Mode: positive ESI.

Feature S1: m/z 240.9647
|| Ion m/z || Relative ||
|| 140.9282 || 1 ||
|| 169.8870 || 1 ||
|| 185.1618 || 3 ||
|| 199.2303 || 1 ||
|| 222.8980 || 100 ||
Reads as inorganic or metal-containing ion. tR 106.6 min. CE 35.

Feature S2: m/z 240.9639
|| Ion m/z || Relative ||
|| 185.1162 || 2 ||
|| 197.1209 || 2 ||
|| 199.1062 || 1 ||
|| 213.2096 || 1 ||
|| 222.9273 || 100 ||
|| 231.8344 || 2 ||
Reads as inorganic or metal-containing ion. The spectrum may be mixed. tR 105.8 min. CE 35.

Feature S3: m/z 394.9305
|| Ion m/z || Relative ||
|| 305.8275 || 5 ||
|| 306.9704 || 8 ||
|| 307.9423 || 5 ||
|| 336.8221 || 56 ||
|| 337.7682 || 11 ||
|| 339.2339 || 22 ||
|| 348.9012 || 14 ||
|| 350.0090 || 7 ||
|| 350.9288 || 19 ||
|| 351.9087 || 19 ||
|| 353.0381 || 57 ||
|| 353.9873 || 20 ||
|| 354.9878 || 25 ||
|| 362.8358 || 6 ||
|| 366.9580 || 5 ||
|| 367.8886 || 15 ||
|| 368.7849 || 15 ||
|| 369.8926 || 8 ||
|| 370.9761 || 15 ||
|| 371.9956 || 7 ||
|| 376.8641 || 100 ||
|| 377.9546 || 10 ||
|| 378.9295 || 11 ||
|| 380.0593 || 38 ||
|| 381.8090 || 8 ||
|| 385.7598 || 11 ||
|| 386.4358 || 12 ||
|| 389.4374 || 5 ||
Reads as inorganic or metal-containing ion. tR 106.0 min. CE 35.

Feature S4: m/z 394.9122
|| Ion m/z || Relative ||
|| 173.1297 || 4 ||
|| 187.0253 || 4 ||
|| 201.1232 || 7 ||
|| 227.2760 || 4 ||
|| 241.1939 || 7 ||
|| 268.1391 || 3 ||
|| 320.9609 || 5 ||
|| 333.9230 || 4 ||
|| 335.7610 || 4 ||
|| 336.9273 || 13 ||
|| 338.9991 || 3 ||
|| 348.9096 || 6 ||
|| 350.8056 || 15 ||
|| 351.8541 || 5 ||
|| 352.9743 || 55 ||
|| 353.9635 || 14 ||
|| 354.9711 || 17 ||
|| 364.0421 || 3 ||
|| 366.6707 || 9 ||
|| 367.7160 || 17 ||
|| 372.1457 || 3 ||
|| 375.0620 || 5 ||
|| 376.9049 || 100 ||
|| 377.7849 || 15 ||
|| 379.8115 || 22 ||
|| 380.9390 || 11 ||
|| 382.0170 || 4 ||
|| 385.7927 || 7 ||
Reads as inorganic or metal-containing ion. The spectrum may be mixed. tR 105.8 min. CE 35.

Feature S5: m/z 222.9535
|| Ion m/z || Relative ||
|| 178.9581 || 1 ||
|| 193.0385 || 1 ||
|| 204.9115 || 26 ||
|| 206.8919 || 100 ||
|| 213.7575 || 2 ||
Reads as inorganic or metal-containing ion. The spectrum may be mixed. tR 105.9 min. CE 35.

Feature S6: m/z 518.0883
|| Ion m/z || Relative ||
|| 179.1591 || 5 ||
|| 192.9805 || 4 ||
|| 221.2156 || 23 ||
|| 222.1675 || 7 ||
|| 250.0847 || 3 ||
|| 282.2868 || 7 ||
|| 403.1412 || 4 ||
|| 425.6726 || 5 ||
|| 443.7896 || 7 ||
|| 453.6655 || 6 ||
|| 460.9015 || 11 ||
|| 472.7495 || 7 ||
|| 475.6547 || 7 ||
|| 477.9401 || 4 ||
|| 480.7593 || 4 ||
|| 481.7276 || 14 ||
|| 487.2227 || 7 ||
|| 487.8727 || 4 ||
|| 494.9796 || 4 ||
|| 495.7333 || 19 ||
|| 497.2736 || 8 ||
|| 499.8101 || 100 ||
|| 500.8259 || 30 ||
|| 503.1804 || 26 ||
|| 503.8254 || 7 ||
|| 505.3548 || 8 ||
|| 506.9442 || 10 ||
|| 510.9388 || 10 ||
Reads as inorganic or metal-containing ion. The spectrum may be mixed. tR 105.9 min. CE 35.

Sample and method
Acquired on: LTQ-FT (Thermo Fisher Scientific)
Sample: blank injection
Dataset: LC-MS analysis of parsley
